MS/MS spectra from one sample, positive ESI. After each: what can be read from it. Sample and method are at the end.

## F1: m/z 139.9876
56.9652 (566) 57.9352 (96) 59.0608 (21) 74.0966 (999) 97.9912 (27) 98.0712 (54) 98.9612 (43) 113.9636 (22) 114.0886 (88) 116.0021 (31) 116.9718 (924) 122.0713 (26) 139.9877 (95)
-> Likely inorganic or metal-containing ion. RT 7.8 min.

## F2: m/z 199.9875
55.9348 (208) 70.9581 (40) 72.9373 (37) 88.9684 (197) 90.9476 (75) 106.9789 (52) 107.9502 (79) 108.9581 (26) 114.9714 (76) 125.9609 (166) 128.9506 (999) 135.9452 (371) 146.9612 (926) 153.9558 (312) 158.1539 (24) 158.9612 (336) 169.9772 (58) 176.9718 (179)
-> Likely inorganic or metal-containing ion. RT 7.7 min.

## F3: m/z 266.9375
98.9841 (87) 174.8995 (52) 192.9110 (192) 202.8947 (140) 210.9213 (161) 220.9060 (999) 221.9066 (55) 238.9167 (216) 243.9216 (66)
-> Likely inorganic or metal-containing ion. RT 7.6 min.

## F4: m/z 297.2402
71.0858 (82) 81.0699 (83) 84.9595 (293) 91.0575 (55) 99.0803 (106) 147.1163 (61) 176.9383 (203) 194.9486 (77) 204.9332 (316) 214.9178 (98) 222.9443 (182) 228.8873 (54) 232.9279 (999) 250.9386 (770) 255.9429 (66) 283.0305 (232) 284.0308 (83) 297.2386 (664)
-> Likely inorganic or metal-containing ion. RT 7.6 min.

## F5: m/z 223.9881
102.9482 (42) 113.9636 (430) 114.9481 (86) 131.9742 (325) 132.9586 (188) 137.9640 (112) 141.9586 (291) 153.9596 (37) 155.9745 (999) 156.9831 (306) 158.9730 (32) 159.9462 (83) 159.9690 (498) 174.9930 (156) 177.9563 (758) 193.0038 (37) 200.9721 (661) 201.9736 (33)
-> Likely inorganic or metal-containing ion. RT 7.8 min.

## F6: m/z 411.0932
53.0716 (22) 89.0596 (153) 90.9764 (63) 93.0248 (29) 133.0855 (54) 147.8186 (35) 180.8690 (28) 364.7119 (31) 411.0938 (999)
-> No confident match or formula. RT 7.6 min.

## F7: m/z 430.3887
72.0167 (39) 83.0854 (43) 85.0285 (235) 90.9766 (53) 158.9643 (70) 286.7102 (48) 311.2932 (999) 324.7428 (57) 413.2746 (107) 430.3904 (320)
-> Tentative composition C25H52NO4+. RT 7.7 min.
Peaks:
- 83.0854: C6H11+
- 85.0285: C4H5O2+
- 311.2932: C20H39O2+
- 430.3904: C25H52NO4+ (precursor)

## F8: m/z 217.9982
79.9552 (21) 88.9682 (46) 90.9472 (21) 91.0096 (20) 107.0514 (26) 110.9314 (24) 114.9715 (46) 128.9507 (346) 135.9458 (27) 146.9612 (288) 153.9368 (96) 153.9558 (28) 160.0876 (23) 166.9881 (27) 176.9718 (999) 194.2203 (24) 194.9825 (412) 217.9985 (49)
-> Likely inorganic or metal-containing ion. RT 7.6 min.

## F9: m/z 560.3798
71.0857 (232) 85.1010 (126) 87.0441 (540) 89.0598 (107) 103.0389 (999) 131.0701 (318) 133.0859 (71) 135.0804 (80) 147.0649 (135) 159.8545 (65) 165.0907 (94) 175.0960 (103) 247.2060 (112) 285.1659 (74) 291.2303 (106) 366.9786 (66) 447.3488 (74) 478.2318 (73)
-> [M+NH4]+ of C29H50O9; a weak lead is CCCCCCCCCc1ccc(OCCOCCOCCOCCOCCOCCOCC(=O)O)cc1 or something close to it. RT 7.8 min.
Peaks:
- 71.0857: C5H11+
- 85.1010: C6H13+
- 87.0441: C4H7O2+
- 89.0598: C4H9O2+
- 103.0389: C4H7O3+
- 131.0701: C6H11O3+
- 133.0859: C6H13O3+
- 135.0804: C9H11O+
- 147.0649: C6H11O4+
- 165.0907: C10H13O2+
- 175.0960: C8H15O4+
- 247.2060: C17H27O+
Ranked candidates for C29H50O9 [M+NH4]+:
- CCCCCCCCCc1ccc(OCCOCCOCCOCCOCCOCCOCC(=O)O)cc1, p=0.36
- CCC(C)CCC(CC)c1ccc(OCCOCCOCCOCCOCCOCCOCC(=O)O)cc1, p=0.08
- none of these, p=0.56

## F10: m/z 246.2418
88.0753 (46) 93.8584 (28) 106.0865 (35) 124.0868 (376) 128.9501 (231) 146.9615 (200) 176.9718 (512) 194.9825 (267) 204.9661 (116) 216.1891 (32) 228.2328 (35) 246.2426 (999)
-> Tentative composition C14H32NO2+. A better scan would help confirm this. RT 7.6 min.

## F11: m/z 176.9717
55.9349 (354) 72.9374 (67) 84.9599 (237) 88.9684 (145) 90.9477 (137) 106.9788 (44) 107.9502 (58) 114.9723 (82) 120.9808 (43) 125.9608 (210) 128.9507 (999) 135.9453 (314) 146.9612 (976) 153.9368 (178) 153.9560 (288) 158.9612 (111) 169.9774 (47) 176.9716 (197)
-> Likely inorganic or metal-containing ion. RT 7.7 min.

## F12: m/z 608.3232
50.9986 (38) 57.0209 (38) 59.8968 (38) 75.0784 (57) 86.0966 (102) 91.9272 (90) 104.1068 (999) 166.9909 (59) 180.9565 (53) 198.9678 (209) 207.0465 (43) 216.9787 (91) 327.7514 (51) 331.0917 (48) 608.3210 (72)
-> No annotation. RT 7.8 min.

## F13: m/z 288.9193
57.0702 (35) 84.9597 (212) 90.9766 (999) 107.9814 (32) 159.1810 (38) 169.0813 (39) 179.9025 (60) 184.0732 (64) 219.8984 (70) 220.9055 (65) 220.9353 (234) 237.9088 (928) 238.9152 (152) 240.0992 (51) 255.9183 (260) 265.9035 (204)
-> Likely inorganic or metal-containing ion. RT 7.7 min.

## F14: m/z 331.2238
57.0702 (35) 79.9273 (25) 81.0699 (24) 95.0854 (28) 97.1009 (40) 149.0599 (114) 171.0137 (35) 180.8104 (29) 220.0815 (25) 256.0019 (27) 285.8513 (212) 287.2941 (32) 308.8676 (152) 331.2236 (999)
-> Tentative composition C19H32NaO3+. This ion alone may not settle the call. RT 7.8 min.

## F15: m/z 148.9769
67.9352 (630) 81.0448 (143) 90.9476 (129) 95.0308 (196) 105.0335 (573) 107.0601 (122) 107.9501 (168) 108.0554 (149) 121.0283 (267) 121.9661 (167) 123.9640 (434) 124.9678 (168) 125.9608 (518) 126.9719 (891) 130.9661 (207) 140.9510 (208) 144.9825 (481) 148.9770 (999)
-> Likely inorganic or metal-containing ion. RT 7.8 min.

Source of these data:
Source: Homo sapiens
Acquired on: Q Exactive
Dose: dilution factor 5
Material: serum (NIST SRM 1950)
Extract: 80% ethanol
Method: Kinetex 1.3 um C18
Project: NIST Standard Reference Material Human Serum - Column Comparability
